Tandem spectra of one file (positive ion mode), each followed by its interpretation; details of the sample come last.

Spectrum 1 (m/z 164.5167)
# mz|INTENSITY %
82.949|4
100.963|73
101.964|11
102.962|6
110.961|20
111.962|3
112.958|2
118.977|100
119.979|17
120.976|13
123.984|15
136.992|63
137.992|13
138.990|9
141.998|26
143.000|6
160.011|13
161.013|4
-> Reads as inorganic or metal-containing ion. RT 13 s.

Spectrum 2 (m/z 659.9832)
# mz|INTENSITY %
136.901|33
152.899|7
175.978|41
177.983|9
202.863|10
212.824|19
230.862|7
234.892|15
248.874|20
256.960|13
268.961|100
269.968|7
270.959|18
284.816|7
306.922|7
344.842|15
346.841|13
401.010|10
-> Reads as inorganic or metal-containing ion. RT 14 s.

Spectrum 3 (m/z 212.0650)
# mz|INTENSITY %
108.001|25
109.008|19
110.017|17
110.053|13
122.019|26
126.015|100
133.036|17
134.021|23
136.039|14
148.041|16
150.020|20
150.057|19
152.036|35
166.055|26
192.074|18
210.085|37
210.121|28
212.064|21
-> No annotation. RT 41 s.

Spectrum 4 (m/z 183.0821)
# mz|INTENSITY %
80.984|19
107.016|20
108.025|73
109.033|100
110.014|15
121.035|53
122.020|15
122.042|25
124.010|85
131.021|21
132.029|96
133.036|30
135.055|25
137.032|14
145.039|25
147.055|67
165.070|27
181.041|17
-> Precursor loses H2O to 165.070. RT 57 s.

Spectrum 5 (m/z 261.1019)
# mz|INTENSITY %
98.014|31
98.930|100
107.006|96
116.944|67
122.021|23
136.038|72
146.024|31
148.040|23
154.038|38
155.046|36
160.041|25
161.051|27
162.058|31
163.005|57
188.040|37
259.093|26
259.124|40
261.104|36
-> Not annotated. RT 99 s.

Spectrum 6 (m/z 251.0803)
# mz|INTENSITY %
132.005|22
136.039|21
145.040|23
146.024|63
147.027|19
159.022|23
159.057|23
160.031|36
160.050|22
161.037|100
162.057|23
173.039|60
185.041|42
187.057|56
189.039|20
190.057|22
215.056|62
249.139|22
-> Unassigned. RT 149 s.

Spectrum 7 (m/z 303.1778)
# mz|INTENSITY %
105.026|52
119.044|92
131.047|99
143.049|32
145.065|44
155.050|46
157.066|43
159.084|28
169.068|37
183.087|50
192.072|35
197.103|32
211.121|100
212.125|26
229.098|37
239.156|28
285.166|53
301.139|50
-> Precursor loses H2O to 285.166. RT 175 s.

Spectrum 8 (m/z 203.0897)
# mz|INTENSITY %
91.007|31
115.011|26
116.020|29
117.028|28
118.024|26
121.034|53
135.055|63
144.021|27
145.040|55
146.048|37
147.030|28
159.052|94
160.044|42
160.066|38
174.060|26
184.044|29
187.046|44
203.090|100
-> No annotation. RT 232 s.

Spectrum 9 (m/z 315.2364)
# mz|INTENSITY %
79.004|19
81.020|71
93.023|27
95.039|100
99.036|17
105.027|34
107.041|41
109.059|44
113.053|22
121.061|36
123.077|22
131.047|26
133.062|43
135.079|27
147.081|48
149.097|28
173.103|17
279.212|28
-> Low-mass fragments fit 173.103 C6H13N4O2+. RT 272 s.

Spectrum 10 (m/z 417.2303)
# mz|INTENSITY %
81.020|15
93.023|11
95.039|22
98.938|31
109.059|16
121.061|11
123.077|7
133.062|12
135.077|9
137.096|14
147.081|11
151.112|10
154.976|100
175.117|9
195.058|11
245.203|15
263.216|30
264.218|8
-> Low-mass fragments fit 151.112 C10H15O+. RT 309 s.

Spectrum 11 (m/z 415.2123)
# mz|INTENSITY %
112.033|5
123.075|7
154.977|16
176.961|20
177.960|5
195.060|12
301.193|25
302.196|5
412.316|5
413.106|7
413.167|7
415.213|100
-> Tentative composition C24H31O6+. This ion alone may not settle the call. RT 322 s.

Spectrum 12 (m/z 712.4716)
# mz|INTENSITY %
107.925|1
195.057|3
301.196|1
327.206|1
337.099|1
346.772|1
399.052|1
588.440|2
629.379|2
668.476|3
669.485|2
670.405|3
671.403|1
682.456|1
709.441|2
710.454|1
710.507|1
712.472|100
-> Precursor loses CH2O to 682.456, CO2 to 668.476. RT 382 s.

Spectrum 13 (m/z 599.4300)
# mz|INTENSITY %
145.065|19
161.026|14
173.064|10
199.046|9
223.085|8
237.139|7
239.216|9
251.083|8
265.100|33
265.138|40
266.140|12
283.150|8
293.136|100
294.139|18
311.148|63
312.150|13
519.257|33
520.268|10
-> Candidate ion formulas, none certain: C32H59N2O8+, score 0.11. RT 407 s.

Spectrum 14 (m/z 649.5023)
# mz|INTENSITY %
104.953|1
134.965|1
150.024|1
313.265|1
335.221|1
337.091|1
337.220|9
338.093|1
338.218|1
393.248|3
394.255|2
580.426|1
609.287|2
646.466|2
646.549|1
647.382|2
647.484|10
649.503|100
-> Candidate ion formulas, none certain: C34H69N2O9+, score 0.09. RT 428 s.

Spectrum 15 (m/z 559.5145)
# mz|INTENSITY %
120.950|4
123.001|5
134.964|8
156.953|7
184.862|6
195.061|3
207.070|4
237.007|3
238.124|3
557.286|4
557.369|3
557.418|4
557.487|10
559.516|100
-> Reads as inorganic or metal-containing ion. This scan alone may not settle the call. RT 457 s.

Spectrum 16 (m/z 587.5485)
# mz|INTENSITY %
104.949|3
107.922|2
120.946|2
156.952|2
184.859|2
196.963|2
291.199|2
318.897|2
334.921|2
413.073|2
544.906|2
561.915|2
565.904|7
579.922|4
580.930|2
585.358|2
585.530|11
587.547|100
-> Reads as inorganic or metal-containing ion. This scan alone may not settle the call. RT 541 s.

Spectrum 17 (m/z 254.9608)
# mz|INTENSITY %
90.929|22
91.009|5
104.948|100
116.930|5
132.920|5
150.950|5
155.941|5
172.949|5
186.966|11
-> Reads as inorganic or metal-containing ion. RT 570 s.

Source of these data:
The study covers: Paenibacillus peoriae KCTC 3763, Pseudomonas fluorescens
Mass spectrometer: impact HD
Extract: 50% methanol in water
Material: ground coffee culture extract
Time: day 1
Title: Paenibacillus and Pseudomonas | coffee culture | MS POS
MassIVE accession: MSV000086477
